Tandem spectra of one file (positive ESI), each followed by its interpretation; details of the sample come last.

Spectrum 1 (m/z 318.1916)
95.0855 : 55 C7H11+
97.0648 : 387 C6H9O+
99.0441 : 1000 C5H7O2+
101.0597 : 139 C5H9O2+
109.0649 : 52 C7H9O+
111.0442 : 50 C6H7O2+
113.0600 : 89 C6H9O2+
115.0755 : 353 C6H11O2+
123.0806 : 81 C8H11O+
137.0965 : 55 C9H13O+
141.0914 : 82 C8H13O2+
145.0500 : 66 C6H9O4+
157.0863 : 420 C8H13O3+
318.1910 : 68 C15H28NO6+ (precursor)
Annotation: C15H28NO6+; most likely C15H24O6 as [M+NH4]+. No structure assigned. Eluted at 513 s.
Ranked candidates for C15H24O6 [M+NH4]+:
- CC=COC1C(C2COC(C)(C)O2)OC2OC(C)(C)OC21, p=0.11
- other, p=0.89

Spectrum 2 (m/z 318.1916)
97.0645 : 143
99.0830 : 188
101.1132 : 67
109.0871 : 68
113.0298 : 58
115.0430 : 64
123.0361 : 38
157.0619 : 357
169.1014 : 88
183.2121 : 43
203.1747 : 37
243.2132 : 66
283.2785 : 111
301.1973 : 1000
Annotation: The ion is C15H28NO6+. A better scan would help confirm this. Some main peaks are unassigned, so the spectrum may be mixed. Eluted at 513 s.

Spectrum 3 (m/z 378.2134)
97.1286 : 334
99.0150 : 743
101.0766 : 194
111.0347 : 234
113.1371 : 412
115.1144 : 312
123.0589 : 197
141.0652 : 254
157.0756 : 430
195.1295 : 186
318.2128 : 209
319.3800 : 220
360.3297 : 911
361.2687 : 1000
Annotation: Best ion formula, uncertain: C17H32NO8+. A better scan would help confirm this. Some main peaks are unassigned, so the spectrum may be mixed. Eluted at 517 s.

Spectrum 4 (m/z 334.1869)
97.0648 : 967 C6H9O+
99.0441 : 907 C5H7O2+
101.0598 : 658 C5H9O2+
109.0646 : 287 C7H9O+
113.0599 : 783 C6H9O2+
115.0754 : 586 C6H11O2+
123.0814 : 346 C8H11O+
125.0599 : 209 C7H9O2+
128.8695 : 194
131.0705 : 532 C6H11O3+
157.0876 : 261
169.0869 : 489 C9H13O3+
215.1286 : 1000 C11H19O4+
241.2745 : 269
Annotation: Best ion formula, uncertain: C15H28NO7+. The call may need more than this one scan. Eluted at 517 s.

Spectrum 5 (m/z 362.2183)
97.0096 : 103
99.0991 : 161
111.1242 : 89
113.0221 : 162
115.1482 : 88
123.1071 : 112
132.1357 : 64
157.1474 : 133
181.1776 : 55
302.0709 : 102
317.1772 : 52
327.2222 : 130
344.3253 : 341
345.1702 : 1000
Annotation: The ion is C17H32NO7+. A better scan would help confirm this. Eluted at 523 s.

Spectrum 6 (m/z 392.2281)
95.0856 : 1000 C7H11+
97.0649 : 528 C6H9O+
99.0443 : 795 C5H7O2+
109.1015 : 540 C8H13+
111.0807 : 288 C7H11O+
113.0602 : 478 C6H9O2+
115.0756 : 357 C6H11O2+
123.0808 : 602 C8H11O+
123.1171 : 657 C9H15+
127.0758 : 276 C7H11O2+
137.1330 : 558 C10H17+
151.1485 : 349 C11H19+
249.2589 : 349
279.2326 : 667
Annotation: Best ion formula, uncertain: C18H34NO8+. A better scan would help confirm this. Eluted at 524 s.

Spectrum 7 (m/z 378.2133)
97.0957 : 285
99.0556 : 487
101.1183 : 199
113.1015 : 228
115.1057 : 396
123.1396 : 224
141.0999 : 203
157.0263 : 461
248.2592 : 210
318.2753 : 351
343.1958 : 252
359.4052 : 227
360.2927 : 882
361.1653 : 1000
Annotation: Best ion formula, uncertain: C17H32NO8+. A better scan would help confirm this. Some main peaks are unassigned, so the spectrum may be mixed. Eluted at 527 s.

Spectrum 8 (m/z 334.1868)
97.0649 : 1000 C6H9O+
99.0441 : 837 C5H7O2+
101.0599 : 822 C5H9O2+
109.0652 : 333 C7H9O+
111.0804 : 243 C7H11O+
113.0599 : 603 C6H9O2+
115.0759 : 520 C6H11O2+
123.0816 : 236 C8H11O+
131.0707 : 472 C6H11O3+
141.0921 : 210 C8H13O2+
165.0885 : 182
169.0867 : 461 C9H13O3+
199.1939 : 200
215.1287 : 873 C11H19O4+
Annotation: Best ion formula, uncertain: C15H28NO7+. The call may need more than this one scan. Eluted at 527 s.

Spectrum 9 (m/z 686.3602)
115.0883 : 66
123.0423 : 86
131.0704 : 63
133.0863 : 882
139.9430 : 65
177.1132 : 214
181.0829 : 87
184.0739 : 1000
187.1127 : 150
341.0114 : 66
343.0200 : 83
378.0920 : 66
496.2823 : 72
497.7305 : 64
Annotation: By mass alone: 133.0863 C6H13O3+, 131.0704 C6H11O3+. Possible markers: 133.0863 (polyethylene glycol unit). No confident formula. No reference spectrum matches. Eluted at 535 s.

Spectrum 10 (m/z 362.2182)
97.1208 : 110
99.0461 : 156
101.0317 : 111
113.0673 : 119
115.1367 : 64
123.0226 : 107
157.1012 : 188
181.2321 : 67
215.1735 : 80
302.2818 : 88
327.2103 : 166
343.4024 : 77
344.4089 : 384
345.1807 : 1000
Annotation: The ion is C17H32NO7+. A better scan would help confirm this. Eluted at 537 s.

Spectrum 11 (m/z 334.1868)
95.0858 : 226 C7H11+
97.0649 : 1000 C6H9O+
99.0443 : 561 C5H7O2+
100.1371 : 176
101.0597 : 786 C5H9O2+
109.0651 : 274 C7H9O+
111.0811 : 173 C7H11O+
113.0599 : 831 C6H9O2+
115.0755 : 534 C6H11O2+
123.0816 : 213 C8H11O+
131.0706 : 430 C6H11O3+
157.0874 : 196
169.0863 : 555 C9H13O3+
215.1282 : 945 C11H19O4+
Annotation: Best ion formula, uncertain: C15H28NO7+. The call may need more than this one scan. Eluted at 539 s.

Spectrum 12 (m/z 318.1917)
95.0853 : 52 C7H11+
97.0648 : 408 C6H9O+
99.0441 : 1000 C5H7O2+
101.0598 : 137 C5H9O2+
109.0650 : 46 C7H9O+
111.0443 : 57 C6H7O2+
113.0598 : 82 C6H9O2+
115.0755 : 304 C6H11O2+
123.0807 : 84 C8H11O+
141.0912 : 59 C8H13O2+
145.0498 : 48 C6H9O4+
157.0863 : 323 C8H13O3+
169.0860 : 45 C9H13O3+
318.1937 : 46 C15H28NO6+ (precursor)
Annotation: C15H28NO6+; most likely C15H24O6 as [M+NH4]+. No structure assigned. Eluted at 541 s.
Ranked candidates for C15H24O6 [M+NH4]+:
- CC=COC1C(C2COC(C)(C)O2)OC2OC(C)(C)OC21, p=0.11
- other, p=0.89

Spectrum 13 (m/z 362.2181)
99.0602 : 186
101.0865 : 131
111.1437 : 79
113.0831 : 103
157.0708 : 142
232.1755 : 66
243.2296 : 89
260.1345 : 78
285.2151 : 79
327.2440 : 110
333.1482 : 96
343.3576 : 89
344.3673 : 373
345.1921 : 1000 C17H29O7+
Annotation: C17H32NO7+; most likely C17H28O7 as [M+NH4]+. No structure assigned. A better scan would help confirm this. Eluted at 544 s.

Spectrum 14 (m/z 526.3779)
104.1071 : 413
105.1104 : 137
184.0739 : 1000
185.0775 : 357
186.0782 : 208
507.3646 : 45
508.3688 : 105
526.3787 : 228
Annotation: Best ion formula, uncertain: C26H55NO7P+. The selected precursor is its M+2 isotope peak. Eluted at 546 s.

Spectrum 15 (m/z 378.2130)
95.0855 : 165 C7H11+
97.0648 : 497 C6H9O+
99.0442 : 1000 C5H7O2+
101.0596 : 312 C5H9O2+
111.0810 : 219 C7H11O+
113.0602 : 202 C6H9O2+
114.0199 : 138
115.0752 : 439 C6H11O2+
123.0808 : 382 C8H11O+
131.0702 : 202 C6H11O3+
141.0920 : 471 C8H13O2+
213.8484 : 130
213.8959 : 142
331.2629 : 134
Annotation: Best ion formula, uncertain: C17H32NO8+. The call may need more than this one scan. Eluted at 553 s.

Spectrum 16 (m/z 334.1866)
97.0648 : 867 C6H9O+
99.0440 : 604 C5H7O2+
101.0598 : 714 C5H9O2+
111.0810 : 262 C7H11O+
113.0597 : 601 C6H9O2+
115.0756 : 596 C6H11O2+
123.0804 : 279 C8H11O+
127.0747 : 180 C7H11O2+
131.0706 : 491 C6H11O3+
157.0860 : 298 C8H13O3+
169.0866 : 465 C9H13O3+
215.1279 : 1000 C11H19O4+
315.3904 : 148
316.1888 : 165
Annotation: Best ion formula, uncertain: C15H28NO7+. The call may need more than this one scan. Eluted at 554 s.

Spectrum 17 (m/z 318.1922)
95.0856 : 64 C7H11+
97.0648 : 428 C6H9O+
99.0441 : 1000 C5H7O2+
101.0599 : 135 C5H9O2+
109.0648 : 55 C7H9O+
113.0600 : 78 C6H9O2+
115.0756 : 338 C6H11O2+
123.0810 : 69 C8H11O+
125.0601 : 51 C7H9O2+
141.0916 : 66 C8H13O2+
145.0496 : 57 C6H9O4+
157.0863 : 403 C8H13O3+
169.0868 : 53 C9H13O3+
318.1926 : 72 C15H28NO6+ (precursor)
Annotation: C15H28NO6+; most likely C15H24O6 as [M+NH4]+. No structure assigned. Eluted at 562 s.
Ranked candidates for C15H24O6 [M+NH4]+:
- CC=COC1C(C2COC(C)(C)O2)OC2OC(C)(C)OC21, p=0.11
- other, p=0.89

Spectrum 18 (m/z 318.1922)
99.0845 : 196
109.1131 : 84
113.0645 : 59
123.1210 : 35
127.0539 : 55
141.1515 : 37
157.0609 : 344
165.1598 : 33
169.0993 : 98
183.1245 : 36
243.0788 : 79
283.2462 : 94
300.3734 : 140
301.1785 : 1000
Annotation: The ion is C15H28NO6+. A better scan would help confirm this. Some main peaks are unassigned, so the spectrum may be mixed. Eluted at 563 s.

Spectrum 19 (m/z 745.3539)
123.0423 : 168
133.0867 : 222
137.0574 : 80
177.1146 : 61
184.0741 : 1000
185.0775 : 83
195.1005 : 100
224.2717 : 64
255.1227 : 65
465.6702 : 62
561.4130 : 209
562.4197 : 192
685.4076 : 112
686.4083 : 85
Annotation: By mass alone: 133.0867 C6H13O3+. Possible markers: 133.0867 (polyethylene glycol unit). No confident formula. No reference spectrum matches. Eluted at 566 s.

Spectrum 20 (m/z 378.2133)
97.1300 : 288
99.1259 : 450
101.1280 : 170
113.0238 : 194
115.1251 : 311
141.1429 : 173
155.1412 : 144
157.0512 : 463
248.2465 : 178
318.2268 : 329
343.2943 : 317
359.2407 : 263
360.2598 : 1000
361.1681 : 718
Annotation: By mass alone: 157.0512 C8H5N4+, 113.0238 C5H5O3+. No confident formula. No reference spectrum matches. Eluted at 568 s.

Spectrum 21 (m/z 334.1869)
97.0648 : 892 C6H9O+
99.0440 : 727 C5H7O2+
101.0599 : 460 C5H9O2+
109.0653 : 291 C7H9O+
111.0808 : 285 C7H11O+
113.0600 : 444 C6H9O2+
115.0757 : 531 C6H11O2+
123.0797 : 192
125.0608 : 183 C7H9O2+
131.0704 : 502 C6H11O3+
157.0859 : 245 C8H13O3+
169.0864 : 557 C9H13O3+
198.2556 : 146
215.1290 : 1000 C11H19O4+
Annotation: Best ion formula, uncertain: C15H28NO7+. The call may need more than this one scan. Eluted at 568 s.

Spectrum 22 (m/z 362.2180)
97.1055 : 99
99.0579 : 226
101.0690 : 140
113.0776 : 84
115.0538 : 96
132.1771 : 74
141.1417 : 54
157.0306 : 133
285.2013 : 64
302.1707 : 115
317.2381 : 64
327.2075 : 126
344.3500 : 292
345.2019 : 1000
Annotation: The ion is C17H32NO7+. A better scan would help confirm this. Some main peaks are unassigned, so the spectrum may be mixed. Eluted at 569 s.

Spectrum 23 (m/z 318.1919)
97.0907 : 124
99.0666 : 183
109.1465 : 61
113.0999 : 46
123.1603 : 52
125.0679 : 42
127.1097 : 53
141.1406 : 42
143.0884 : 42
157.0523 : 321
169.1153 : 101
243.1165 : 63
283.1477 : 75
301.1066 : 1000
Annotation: The ion is C15H28NO6+. A better scan would help confirm this. Some main peaks are unassigned, so the spectrum may be mixed. Eluted at 573 s.

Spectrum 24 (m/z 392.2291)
95.0856 : 1000 C7H11+
97.0651 : 884 C6H9O+
99.0440 : 903 C5H7O2+
109.1011 : 776 C8H13+
111.0813 : 392 C7H11O+
113.0596 : 632 C6H9O2+
121.1014 : 388 C9H13+
123.0813 : 502 C8H11O+
123.1173 : 740 C9H15+
137.1334 : 553 C10H17+
249.2583 : 359
265.2171 : 499 C17H29O2+
279.2330 : 813
293.2470 : 510
Annotation: Best ion formula, uncertain: C18H34NO8+. A better scan would help confirm this. Eluted at 573 s.

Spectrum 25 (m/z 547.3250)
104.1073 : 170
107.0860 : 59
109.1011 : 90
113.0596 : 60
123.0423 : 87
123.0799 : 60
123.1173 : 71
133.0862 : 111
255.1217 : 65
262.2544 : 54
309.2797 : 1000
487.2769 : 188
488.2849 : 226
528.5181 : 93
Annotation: By mass alone: 133.0862 C6H13O3+, 123.1173 C9H15+, 113.0596 C6H9O2+, 109.1011 C8H13+, 107.0860 C8H11+, 104.1073 C5H14NO+. Possible markers: 104.1073 (choline). No confident formula. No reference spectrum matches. Eluted at 574 s.

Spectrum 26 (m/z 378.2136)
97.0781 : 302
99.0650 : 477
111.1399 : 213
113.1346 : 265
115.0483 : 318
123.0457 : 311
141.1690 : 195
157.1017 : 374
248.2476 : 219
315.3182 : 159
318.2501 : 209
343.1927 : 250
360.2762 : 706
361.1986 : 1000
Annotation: By mass alone: 157.1017 C12H13+. No confident formula. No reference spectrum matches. Eluted at 577 s.

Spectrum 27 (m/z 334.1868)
95.0853 : 262 C7H11+
97.0648 : 1000 C6H9O+
99.0441 : 797 C5H7O2+
101.0598 : 536 C5H9O2+
109.0650 : 251 C7H9O+
113.0601 : 604 C6H9O2+
115.0760 : 326 C6H11O2+
123.0802 : 262 C8H11O+
125.0609 : 264 C7H9O2+
131.0702 : 557 C6H11O3+
157.0867 : 268 C8H13O3+
169.0858 : 321 C9H13O3+
215.1286 : 939 C11H19O4+
241.2724 : 263
Annotation: C15H28NO7+; most likely C15H24O7 as [M+NH4]+. No structure assigned. A better scan would help confirm this. Eluted at 577 s.

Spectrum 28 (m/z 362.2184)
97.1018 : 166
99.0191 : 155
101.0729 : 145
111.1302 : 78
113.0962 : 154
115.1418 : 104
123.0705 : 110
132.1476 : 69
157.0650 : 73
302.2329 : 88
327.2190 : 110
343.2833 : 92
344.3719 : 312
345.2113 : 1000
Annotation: The ion is C17H32NO7+. A better scan would help confirm this. Eluted at 582 s.

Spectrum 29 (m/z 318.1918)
95.0856 : 68 C7H11+
97.0648 : 438 C6H9O+
99.0441 : 1000 C5H7O2+
101.0598 : 142 C5H9O2+
109.0650 : 63 C7H9O+
111.0443 : 57 C6H7O2+
113.0599 : 74 C6H9O2+
115.0755 : 333 C6H11O2+
123.0809 : 51 C8H11O+
125.0599 : 48 C7H9O2+
141.0912 : 62 C8H13O2+
145.0500 : 43 C6H9O4+
157.0864 : 423 C8H13O3+
318.1927 : 74 C15H28NO6+ (precursor)
Annotation: C15H28NO6+; most likely C15H24O6 as [M+NH4]+. No structure assigned. Eluted at 582 s.
Ranked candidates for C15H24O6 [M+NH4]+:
- CC=COC1C(C2COC(C)(C)O2)OC2OC(C)(C)OC21, p=0.11
- other, p=0.89

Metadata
Organism or sample type: Homo sapiens
Mass spectrometer: LTQ Velos ETD
Method: LC-MS/MS lipidomics positive mode
Material: blood plasma
Clinical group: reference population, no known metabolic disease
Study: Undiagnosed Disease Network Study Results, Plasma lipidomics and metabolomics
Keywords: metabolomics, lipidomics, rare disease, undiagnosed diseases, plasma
